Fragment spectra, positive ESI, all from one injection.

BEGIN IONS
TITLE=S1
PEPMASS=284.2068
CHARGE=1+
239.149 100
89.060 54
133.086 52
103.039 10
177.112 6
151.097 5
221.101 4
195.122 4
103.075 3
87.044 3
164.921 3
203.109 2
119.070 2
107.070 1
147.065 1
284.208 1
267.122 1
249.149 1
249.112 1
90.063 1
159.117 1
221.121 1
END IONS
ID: [M+NH4]+ of C12H26O6; best candidate, uncertain: 3,6,9,12,15-Pentaoxaheptadecan-1-ol, CCOCCOCCOCCOCCOCCO. Likely class: Organooxygen compounds. Confidence 0.54. RT 43 s.
Candidates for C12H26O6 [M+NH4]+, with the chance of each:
54% 3,6,9,12,15-Pentaoxaheptadecan-1-ol, CCOCCOCCOCCOCCOCCO
46% not listed

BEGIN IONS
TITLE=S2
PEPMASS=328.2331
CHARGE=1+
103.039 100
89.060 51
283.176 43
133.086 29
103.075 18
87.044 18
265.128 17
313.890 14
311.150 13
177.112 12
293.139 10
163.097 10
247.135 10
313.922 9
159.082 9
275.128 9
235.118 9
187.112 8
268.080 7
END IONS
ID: C14H34NO7+; most likely C14H30O7 as [M+NH4]+. No structure assigned. Likely class: Organooxygen compounds. Confidence 0.87. RT 44 s.

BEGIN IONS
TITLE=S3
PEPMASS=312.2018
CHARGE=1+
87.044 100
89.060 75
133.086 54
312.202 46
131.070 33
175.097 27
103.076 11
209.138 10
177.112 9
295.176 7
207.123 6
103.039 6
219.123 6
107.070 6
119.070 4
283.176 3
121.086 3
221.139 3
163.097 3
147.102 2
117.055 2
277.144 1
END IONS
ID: C13H30NO7+; most likely C13H26O7 as [M+NH4]+. No structure assigned. Confidence 0.80. RT 229 s.
Candidates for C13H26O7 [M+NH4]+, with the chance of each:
29% COCCOCCOCCOCCOCCC(=O)OC
4% OCCOCCOCCOCCOCCOCC1CO1
4% COCCOCCOCCOCCOCCOCC=O
63% not listed

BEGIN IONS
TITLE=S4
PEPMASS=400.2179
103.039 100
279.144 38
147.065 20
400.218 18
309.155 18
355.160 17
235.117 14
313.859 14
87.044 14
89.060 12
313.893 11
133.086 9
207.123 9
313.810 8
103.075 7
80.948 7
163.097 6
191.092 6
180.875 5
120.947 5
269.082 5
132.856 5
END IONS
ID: C16H34NO10+; most likely C16H30O10 as [M+NH4]+. No structure assigned. Confidence 0.79. RT 203 s.
Candidates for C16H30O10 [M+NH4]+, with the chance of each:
16% CCOC(=O)COCCOCCOCCOCCOCCOCC(=O)O (in silico)
4% COC(=O)COCCOCCOCCOCCOCCOCC(=O)OC
4% COC(=O)CCOCCOCCOCCOCCOCCOCC(=O)O
76% not listed

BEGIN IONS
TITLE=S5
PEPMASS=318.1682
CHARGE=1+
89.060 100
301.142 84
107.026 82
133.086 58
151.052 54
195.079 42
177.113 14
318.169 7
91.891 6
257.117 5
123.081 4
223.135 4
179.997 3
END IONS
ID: [M+NH4]+ of C12H25ClO6; best candidate, uncertain: OCCOCCOCCOCCOCCOCCCl. Confidence 0.54. RT 261 s.
Candidates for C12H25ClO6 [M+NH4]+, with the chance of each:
54% OCCOCCOCCOCCOCCOCCCl
46% not listed

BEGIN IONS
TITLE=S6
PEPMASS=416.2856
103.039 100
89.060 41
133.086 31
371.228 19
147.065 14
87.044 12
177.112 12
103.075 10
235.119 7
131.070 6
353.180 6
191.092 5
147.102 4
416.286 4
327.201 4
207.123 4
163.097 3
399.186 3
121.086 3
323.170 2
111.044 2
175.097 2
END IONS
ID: C18H42NO9+; most likely C18H38O9 as [M+NH4]+. No structure assigned. Confidence 0.76. RT 209 s.

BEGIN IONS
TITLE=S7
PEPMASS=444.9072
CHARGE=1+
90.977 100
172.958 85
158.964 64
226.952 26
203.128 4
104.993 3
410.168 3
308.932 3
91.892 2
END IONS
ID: Likely inorganic or metal-containing ion. Confidence 0.80. RT 38 s.

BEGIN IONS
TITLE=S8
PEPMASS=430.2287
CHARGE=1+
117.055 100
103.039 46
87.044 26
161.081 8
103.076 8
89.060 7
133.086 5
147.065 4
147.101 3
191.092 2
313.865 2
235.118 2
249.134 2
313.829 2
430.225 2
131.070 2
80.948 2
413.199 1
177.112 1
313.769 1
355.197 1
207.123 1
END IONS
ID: [M+NH4]+ of C17H32O11, probably COC(=O)COCCOCCOCCOCCOCCOCCOCC(=O)O. Likely class: Carboxylic acids and derivatives. Confidence 0.74. RT 262 s.
Candidates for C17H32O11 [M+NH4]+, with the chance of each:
74% COC(=O)COCCOCCOCCOCCOCCOCCOCC(=O)O
26% not listed

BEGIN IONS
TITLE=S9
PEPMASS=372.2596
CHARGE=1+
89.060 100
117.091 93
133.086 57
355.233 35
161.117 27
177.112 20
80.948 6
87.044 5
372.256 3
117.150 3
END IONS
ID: [M+NH4]+ of C16H34O8, probably CCOCCOCCOCCOCCOCCOCCOCCO. Likely class: Organooxygen compounds. Confidence 0.71. RT 264 s.
Candidates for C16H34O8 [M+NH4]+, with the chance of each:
71% CCOCCOCCOCCOCCOCCOCCOCCO
29% not listed

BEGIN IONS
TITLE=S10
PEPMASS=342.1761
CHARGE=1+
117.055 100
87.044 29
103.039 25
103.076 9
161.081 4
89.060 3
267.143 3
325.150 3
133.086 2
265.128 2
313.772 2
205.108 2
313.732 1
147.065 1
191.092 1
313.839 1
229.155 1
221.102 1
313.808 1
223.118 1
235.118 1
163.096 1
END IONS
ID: [M+NH4]+ of C13H24O9; best candidate, uncertain: COC(=O)COCCOCCOCCOCCOCC(=O)O. Likely class: Carboxylic acids and derivatives. Confidence 0.58. RT 228 s.
Candidates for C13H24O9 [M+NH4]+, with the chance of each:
58% COC(=O)COCCOCCOCCOCCOCC(=O)O
42% not listed

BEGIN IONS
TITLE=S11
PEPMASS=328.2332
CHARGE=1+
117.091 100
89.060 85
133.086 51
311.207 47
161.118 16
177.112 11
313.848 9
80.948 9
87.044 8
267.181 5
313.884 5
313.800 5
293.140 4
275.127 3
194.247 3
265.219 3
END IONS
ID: [M+NH4]+ of C14H30O7, probably CCOCCOCCOCCOCCOCCOCCO. Likely class: Organooxygen compounds. Confidence 0.73. RT 249 s.
Candidates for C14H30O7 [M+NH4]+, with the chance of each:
73% CCOCCOCCOCCOCCOCCOCCO
27% not listed

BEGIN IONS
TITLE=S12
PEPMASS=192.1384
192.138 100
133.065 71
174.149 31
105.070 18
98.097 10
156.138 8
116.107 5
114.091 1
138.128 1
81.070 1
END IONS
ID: Ion formula probably C12H18NO+. This spectrum alone may not be enough to confirm it. Confidence 0.84. RT 40 s.
Candidates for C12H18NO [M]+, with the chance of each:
33% (4-acetylphenyl)methyl-trimethylazanium, CC(=O)c1ccc(C[N+](C)(C)C)cc1
4% trimethyl-(2-oxo-3-phenylpropyl)azanium, C[N+](C)(C)CC(=O)Cc1ccccc1
4% trimethyl-(2-oxo-1-phenylpropyl)azanium, CC(=O)C(c1ccccc1)[N+](C)(C)C
59% not listed

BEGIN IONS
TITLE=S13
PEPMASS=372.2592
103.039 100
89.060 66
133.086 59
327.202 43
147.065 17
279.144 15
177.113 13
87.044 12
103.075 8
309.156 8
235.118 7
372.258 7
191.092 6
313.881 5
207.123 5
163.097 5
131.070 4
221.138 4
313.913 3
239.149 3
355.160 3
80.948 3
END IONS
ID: C16H38NO8+; most likely C16H34O8 as [M+NH4]+. No structure assigned. Confidence 0.83. RT 191 s.
Candidates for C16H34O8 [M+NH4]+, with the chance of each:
13% CCOCCOCCOCCOCCOCCOCCOCCO
87% not listed

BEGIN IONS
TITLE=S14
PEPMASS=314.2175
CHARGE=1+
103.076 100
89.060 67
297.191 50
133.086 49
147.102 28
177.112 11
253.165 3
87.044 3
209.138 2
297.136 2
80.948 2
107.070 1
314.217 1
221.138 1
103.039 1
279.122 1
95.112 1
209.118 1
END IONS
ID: [M+NH4]+ of C13H28O7, probably hexaethylene glycol monomethyl ether, COCCOCCOCCOCCOCCOCCO. Likely class: Organooxygen compounds. Confidence 0.80. RT 213 s.
Candidates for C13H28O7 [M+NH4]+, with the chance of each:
80% hexaethylene glycol monomethyl ether, COCCOCCOCCOCCOCCOCCO
20% not listed

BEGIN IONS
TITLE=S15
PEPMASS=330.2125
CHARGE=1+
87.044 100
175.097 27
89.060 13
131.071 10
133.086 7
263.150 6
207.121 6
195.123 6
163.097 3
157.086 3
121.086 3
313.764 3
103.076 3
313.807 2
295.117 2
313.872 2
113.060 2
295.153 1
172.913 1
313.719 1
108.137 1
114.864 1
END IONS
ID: Low-mass fragments fit 89.060 C4H9O2+, 87.044 C4H7O2+. RT 183 s.

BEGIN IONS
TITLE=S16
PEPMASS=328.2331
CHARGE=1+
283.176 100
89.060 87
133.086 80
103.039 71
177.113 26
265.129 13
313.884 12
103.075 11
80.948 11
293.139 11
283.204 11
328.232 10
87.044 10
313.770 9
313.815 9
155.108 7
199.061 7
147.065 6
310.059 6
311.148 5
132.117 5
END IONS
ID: C14H34NO7+; most likely C14H30O7 as [M+NH4]+. No structure assigned. Likely class: Organooxygen compounds. Confidence 0.87. RT 155 s.
Candidates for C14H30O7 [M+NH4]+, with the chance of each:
38% CCOCCOCCOCCOCCOCCOCCO
4% CCC(O)COCCOCCOCCOCCOCCO
58% not listed

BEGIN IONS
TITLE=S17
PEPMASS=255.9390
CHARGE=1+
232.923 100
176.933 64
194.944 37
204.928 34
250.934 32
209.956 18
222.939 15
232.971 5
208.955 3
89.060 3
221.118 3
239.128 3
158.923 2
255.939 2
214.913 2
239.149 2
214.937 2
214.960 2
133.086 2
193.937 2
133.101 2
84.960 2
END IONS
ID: Likely inorganic or metal-containing ion. Confidence 0.80. RT 34 s.

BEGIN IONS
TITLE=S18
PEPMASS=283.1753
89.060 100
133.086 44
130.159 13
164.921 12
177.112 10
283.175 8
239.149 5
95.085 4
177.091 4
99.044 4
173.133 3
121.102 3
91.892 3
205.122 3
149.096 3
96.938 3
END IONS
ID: [M+H]+ of C12H26O7, probably Hexaethylene glycol, OCCOCCOCCOCCOCCOCCO. Likely class: Organooxygen compounds. Confidence 0.80. RT 44 s.
Candidates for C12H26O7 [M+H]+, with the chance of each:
80% Hexaethylene glycol, OCCOCCOCCOCCOCCOCCO
20% not listed

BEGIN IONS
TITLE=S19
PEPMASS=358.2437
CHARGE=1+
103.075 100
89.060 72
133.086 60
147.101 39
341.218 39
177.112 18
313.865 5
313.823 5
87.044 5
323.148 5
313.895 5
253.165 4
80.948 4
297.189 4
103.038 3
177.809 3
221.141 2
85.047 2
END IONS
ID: [M+NH4]+ of C15H32O8, probably COCCOCCOCCOCCOCCOCCOCCO. Likely class: Organooxygen compounds. Confidence 0.76. RT 225 s.
Candidates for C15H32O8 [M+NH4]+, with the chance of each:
76% COCCOCCOCCOCCOCCOCCOCCO
24% not listed

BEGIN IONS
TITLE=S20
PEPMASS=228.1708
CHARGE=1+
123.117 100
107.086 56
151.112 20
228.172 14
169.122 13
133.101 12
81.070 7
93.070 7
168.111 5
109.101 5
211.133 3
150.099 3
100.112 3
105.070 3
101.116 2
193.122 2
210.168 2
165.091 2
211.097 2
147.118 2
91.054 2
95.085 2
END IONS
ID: Formula candidates: C11H22N3O2+ (score 0.44, explains 73%). Low-mass fragments fit 151.112 C10H15O+, 123.117 C9H15+, 107.086 C8H11+. RT 44 s.

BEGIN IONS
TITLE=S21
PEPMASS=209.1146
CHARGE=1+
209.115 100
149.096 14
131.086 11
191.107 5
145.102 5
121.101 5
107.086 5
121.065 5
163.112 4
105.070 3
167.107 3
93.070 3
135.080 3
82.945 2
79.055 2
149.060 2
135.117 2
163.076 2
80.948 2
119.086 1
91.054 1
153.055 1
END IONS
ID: Ion formula probably C10H18NaO3+. This spectrum alone may not be enough to confirm it. Confidence 0.74. RT 202 s.

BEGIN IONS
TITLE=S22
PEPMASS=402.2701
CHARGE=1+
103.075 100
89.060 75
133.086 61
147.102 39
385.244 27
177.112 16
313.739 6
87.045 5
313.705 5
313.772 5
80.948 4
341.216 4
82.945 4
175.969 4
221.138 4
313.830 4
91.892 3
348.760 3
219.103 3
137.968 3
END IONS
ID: [M+NH4]+ of C17H36O9, probably COCCOCCOCCOCCOCCOCCOCCOCCO. Likely class: Organooxygen compounds. Confidence 0.76. RT 241 s.
Candidates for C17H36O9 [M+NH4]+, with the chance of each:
76% COCCOCCOCCOCCOCCOCCOCCOCCO
24% not listed

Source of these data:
Source given for the study: Ocean Environmental Samples
Instrument: Q Exactive
Method: Q Exactive
Setting: ocean, CCE P2107 cruise
Project: 220420 CCEP2107JA EnvMetabOrbi
